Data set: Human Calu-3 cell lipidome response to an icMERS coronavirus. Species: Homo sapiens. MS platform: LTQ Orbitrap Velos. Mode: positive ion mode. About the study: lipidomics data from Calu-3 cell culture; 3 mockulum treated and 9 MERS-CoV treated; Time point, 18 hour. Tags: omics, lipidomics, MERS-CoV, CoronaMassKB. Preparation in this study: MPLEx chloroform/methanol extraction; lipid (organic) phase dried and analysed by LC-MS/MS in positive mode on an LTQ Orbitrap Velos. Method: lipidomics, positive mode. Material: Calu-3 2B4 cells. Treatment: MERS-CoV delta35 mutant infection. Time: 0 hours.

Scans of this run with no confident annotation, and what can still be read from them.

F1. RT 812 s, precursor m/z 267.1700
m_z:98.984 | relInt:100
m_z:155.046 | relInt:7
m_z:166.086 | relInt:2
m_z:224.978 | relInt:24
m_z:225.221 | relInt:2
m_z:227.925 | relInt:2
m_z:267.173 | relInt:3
Likely Tributyl phosphate, CCCCOP(=O)(OCCCC)OCCCC (C12H27O4P, [M+H]+). Likely class: Organic phosphoric acids and derivatives.
Structure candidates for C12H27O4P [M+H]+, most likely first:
- Tributyl phosphate, CCCCOP(=O)(OCCCC)OCCCC: 0.87
- other: 0.13
Peaks:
- 98.984 = H4O4P+
- 155.046 = C4H12O4P+
- 267.173 = precursor

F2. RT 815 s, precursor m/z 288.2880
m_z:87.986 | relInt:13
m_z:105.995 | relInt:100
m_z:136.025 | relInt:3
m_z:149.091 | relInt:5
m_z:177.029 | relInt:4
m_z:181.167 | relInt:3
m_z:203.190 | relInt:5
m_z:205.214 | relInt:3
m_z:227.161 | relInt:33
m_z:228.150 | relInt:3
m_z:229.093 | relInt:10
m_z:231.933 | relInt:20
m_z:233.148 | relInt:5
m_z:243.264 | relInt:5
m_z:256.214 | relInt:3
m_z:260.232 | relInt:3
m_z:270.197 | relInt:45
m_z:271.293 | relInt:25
Tentative composition C17H38NO2+. Much of the strong signal is not assigned to this ion.

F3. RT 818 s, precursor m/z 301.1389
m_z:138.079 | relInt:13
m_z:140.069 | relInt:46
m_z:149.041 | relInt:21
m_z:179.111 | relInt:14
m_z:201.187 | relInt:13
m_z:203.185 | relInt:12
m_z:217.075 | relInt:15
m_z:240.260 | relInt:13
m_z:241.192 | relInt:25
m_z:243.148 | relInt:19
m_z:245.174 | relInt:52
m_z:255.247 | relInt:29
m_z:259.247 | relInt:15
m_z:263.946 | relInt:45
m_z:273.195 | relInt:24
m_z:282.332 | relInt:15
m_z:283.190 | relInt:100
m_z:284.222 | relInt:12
Composition C16H22NaO4+; not identified further. This scan alone may not settle the call. Much of the strong signal is not assigned to this ion.

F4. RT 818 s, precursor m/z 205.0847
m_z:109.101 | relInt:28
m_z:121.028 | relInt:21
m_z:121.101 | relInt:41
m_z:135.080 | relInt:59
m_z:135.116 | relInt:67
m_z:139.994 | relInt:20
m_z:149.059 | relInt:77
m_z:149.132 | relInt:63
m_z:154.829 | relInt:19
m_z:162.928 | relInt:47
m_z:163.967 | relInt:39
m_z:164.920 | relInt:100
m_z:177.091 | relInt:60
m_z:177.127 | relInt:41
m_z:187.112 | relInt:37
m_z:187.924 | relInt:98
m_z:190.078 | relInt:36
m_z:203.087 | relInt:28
Composition C12H13O3+; not identified further. This scan alone may not settle the call.

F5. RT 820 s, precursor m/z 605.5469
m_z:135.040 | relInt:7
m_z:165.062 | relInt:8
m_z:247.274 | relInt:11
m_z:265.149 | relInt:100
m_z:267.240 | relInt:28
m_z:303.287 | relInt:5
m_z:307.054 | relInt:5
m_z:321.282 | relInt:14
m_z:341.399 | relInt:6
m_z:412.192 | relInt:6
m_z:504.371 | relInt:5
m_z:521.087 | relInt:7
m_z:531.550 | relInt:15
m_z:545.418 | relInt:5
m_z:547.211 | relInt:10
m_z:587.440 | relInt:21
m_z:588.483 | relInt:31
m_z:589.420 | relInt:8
Composition C39H73O4+; not identified further. This scan alone may not settle the call.

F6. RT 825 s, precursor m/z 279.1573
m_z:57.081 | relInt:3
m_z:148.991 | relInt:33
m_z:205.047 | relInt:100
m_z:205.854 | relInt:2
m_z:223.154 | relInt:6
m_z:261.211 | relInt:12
Composition C16H23O4+; not identified further. This scan alone may not settle the call. Much of the strong signal is not assigned to this ion.

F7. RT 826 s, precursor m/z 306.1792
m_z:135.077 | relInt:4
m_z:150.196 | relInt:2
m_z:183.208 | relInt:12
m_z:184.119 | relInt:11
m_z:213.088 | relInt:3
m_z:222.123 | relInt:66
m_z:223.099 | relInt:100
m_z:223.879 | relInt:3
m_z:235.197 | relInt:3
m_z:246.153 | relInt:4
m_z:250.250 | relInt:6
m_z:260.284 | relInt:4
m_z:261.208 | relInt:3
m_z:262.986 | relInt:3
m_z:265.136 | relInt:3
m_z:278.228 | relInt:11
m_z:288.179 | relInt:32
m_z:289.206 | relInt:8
Tentative composition C16H24N3O3+. This scan alone may not settle the call.
Peaks:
- 222.123 = C11H16N3O2+
- 223.099 = C15H13NO+•

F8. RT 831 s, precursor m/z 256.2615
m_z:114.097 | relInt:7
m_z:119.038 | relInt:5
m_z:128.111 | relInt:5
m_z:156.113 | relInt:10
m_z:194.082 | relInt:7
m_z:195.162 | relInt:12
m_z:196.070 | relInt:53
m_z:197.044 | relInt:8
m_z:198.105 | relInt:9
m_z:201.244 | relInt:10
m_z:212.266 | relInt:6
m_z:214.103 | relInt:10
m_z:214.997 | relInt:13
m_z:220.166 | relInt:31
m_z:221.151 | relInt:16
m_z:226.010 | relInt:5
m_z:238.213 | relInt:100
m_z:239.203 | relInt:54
Tentative composition C16H34NO+. Much of the strong signal is not assigned to this ion.

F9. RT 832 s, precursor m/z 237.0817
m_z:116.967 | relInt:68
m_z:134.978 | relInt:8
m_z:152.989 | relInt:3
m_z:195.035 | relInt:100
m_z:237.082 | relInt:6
Likely calcium adduct ion: CaC8H21O3S+.

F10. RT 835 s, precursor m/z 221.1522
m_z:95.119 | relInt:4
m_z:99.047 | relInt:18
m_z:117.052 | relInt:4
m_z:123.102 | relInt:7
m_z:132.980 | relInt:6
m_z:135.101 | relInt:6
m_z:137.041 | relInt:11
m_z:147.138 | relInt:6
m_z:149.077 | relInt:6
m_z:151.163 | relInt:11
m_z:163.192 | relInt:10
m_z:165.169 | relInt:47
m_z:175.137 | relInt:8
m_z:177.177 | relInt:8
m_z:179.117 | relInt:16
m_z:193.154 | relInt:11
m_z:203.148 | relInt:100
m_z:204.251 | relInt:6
Composition C14H21O2+; not identified further. This scan alone may not settle the call. Much of the strong signal is not assigned to this ion.

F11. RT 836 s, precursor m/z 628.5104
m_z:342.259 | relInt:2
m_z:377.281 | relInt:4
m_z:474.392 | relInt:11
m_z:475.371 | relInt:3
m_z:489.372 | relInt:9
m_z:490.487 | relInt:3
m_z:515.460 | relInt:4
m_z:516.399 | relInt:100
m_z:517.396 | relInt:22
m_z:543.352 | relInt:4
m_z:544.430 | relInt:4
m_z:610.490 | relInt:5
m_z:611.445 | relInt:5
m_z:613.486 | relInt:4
Tentative formulas, best first: C36H70NO7+, score 0.46.

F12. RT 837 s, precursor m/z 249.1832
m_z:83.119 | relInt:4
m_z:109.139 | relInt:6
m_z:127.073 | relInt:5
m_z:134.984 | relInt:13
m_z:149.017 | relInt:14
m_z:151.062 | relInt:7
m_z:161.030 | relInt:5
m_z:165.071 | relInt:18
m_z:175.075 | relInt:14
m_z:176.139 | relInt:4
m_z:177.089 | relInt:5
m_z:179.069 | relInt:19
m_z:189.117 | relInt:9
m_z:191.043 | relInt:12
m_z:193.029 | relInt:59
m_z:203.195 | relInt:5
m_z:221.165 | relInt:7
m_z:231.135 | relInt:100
Composition C16H25O2+; not identified further. This scan alone may not settle the call. Much of the strong signal is not assigned to this ion.

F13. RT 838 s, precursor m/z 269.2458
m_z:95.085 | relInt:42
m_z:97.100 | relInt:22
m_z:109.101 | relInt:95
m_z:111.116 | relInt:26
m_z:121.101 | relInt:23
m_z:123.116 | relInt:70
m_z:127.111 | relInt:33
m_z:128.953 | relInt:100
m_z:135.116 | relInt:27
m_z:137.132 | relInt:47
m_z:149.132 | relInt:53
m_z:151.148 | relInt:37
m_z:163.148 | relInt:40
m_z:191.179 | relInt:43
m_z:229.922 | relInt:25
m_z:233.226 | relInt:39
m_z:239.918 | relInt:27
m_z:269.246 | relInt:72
Likely formula C17H32O2 ([M+H]+, ion C17H33O2+).
Peaks:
- 95.085 = C7H11+
- 97.100 = C7H13+
- 109.101 = C8H13+
- 111.116 = C8H15+
- 121.101 = C9H13+
- 123.116 = C9H15+
- 127.111 = C8H15O+
- 135.116 = C10H15+
- 137.132 = C10H17+
- 151.148 = C11H19+
- 191.179 = C14H23+
- 233.226 = C17H29+
- 269.246 = precursor

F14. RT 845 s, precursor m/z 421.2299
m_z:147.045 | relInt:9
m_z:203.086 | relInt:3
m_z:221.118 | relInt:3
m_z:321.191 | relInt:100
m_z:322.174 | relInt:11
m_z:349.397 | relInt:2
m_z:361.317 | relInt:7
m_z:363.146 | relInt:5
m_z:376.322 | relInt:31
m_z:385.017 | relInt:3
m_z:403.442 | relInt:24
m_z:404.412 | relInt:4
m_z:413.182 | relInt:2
Composition C18H39NaO7P+; not identified further. This scan alone may not settle the call.

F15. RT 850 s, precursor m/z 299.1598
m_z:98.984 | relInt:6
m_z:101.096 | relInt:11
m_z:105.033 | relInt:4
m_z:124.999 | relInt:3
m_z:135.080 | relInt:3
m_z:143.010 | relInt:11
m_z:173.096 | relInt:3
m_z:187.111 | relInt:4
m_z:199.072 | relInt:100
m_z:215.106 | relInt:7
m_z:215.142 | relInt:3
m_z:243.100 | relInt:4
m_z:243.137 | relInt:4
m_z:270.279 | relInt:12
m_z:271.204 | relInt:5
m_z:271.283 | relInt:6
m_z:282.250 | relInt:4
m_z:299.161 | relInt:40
[M+H]+ of C12H27O6P; best candidate, uncertain: Bis(2-butoxyethyl) hydrogen phosphate, CCCCOCCOP(=O)(O)OCCOCCCC. Likely class: Organic phosphoric acids and derivatives.
Structure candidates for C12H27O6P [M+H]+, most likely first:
- Bis(2-butoxyethyl) hydrogen phosphate, CCCCOCCOP(=O)(O)OCCOCCCC: 0.51
- bis(1-butoxyethyl) hydrogen phosphate, CCCCOC(C)OP(=O)(O)OC(C)OCCCC: 0.03
- other: 0.46
Peaks:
- 98.984 = H4O4P+
- 101.096 = C6H13O+
- 143.010 = C2H8O5P+
- 199.072 = C6H16O5P+
- 299.161 = precursor

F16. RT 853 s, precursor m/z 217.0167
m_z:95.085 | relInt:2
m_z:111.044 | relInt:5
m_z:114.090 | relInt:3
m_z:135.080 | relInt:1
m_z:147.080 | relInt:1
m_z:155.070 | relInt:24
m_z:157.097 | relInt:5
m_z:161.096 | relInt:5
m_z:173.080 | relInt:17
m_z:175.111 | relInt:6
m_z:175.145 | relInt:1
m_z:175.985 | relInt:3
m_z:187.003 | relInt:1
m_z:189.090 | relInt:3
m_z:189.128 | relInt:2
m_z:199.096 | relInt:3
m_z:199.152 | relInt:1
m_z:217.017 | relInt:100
Low-mass fragments fit 111.044 C6H7O2+.

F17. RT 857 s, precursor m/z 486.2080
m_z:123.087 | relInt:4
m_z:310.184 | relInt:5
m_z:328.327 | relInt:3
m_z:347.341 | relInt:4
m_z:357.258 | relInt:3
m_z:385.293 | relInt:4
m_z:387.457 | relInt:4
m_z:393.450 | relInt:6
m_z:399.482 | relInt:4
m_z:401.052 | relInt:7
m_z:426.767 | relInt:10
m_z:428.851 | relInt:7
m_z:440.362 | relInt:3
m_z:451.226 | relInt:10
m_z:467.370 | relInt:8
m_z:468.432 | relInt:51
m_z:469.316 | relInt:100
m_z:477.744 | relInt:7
Tentative composition C26H32NO8+. This scan alone may not settle the call. Much of the strong signal is not assigned to this ion.

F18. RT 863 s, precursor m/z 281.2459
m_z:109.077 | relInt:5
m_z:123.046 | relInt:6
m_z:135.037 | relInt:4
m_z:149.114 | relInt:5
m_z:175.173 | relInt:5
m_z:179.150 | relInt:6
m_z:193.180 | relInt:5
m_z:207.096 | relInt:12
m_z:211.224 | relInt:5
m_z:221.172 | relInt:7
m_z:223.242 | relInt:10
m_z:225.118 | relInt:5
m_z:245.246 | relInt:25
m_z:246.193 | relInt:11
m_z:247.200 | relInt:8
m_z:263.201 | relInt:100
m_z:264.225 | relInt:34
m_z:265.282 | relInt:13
Composition C18H33O2+; not identified further. This scan alone may not settle the call. Much of the strong signal is not assigned to this ion.

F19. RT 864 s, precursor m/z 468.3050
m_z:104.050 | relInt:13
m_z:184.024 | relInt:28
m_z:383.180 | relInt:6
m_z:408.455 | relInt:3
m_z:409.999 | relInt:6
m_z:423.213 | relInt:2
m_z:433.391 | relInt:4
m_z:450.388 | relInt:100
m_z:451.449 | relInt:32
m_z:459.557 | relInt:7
Tentative composition C22H47NO7P+. Much of the strong signal is not assigned to this ion.

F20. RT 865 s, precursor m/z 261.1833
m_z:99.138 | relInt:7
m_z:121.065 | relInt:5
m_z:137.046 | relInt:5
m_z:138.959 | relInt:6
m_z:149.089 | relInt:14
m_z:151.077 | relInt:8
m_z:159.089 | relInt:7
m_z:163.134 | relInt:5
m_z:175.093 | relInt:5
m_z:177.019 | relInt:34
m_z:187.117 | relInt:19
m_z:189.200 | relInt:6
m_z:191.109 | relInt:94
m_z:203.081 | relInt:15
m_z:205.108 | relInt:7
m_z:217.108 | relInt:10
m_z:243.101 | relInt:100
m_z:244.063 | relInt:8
Composition C17H25O2+; not identified further. This scan alone may not settle the call. Much of the strong signal is not assigned to this ion.

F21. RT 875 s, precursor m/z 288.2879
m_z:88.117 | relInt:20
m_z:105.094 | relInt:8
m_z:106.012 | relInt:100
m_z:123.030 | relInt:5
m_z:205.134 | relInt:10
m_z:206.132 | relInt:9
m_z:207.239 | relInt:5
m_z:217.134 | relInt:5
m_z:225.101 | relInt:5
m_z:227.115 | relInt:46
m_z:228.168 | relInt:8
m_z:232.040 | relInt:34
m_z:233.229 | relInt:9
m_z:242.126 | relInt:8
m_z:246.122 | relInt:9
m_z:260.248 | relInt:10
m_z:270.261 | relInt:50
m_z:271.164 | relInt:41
Tentative composition C17H38NO2+. Much of the strong signal is not assigned to this ion.

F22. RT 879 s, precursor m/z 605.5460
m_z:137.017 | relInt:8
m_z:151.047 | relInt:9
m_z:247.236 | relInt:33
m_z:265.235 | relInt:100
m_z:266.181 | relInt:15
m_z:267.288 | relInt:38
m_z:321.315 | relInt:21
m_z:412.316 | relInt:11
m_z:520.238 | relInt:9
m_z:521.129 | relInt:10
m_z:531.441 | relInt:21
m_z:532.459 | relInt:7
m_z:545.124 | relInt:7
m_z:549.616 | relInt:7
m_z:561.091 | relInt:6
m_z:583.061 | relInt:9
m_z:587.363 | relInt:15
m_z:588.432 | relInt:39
Tentative composition C39H73O4+.

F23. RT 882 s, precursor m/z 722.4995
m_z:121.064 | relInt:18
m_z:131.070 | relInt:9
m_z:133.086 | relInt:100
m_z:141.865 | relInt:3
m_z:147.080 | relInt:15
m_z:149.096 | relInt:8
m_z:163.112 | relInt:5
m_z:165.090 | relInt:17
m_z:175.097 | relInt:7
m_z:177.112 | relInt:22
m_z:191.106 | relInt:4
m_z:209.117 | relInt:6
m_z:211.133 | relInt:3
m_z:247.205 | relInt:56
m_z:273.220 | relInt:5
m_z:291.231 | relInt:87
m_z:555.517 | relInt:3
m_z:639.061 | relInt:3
[M+NH4]+ of C37H68O12; a weak lead is CCCCCCCCCc1ccc(OCCOCCOCCOCCOCCOCCOCCOCCOCCOCCOCCO)cc1 or something close to it.
Structure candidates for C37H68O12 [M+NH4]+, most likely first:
- CCCCCCCCCc1ccc(OCCOCCOCCOCCOCCOCCOCCOCCOCCOCCOCCO)cc1: 0.39
- CCCCCCC(C)(C)c1ccc(OCCOCCOCCOCCOCCOCCOCCOCCOCCOCCOCCO)cc1: 0.05
- CCC(C)CCC(CC)c1ccc(OCCOCCOCCOCCOCCOCCOCCOCCOCCOCCOCCO)cc1: 0.05
- CCCCCC(C)(CC)c1ccc(OCCOCCOCCOCCOCCOCCOCCOCCOCCOCCOCCO)cc1: 0.04
- other: 0.47
Peaks:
- 121.064 = C8H9O+
- 131.070 = C6H11O3+
- 133.086 = C6H13O3+
- 147.080 = C10H11O+
- 149.096 = C10H13O+
- 165.090 = C10H13O2+
- 175.097 = C8H15O4+
- 177.112 = C8H17O4+
- 191.106 = C12H15O2+
- 209.117 = C12H17O3+
- 247.205 = C17H27O+
- 273.220 = C19H29O+
- 291.231 = C19H31O2+

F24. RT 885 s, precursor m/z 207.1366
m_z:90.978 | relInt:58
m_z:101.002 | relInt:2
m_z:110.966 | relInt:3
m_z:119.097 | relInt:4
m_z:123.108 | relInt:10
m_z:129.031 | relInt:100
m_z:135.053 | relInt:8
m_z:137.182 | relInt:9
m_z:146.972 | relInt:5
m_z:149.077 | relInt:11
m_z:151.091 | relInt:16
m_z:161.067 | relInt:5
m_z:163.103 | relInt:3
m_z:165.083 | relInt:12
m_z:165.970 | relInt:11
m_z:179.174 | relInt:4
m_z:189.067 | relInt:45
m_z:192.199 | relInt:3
Composition C13H19O2+; not identified further. This scan alone may not settle the call. Much of the strong signal is not assigned to this ion.

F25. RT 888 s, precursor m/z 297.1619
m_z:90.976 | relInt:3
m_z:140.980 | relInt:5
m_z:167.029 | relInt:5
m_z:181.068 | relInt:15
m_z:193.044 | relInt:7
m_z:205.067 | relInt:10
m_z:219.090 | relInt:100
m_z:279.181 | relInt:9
Composition C23H21+; not identified further. This scan alone may not settle the call. Much of the strong signal is not assigned to this ion.
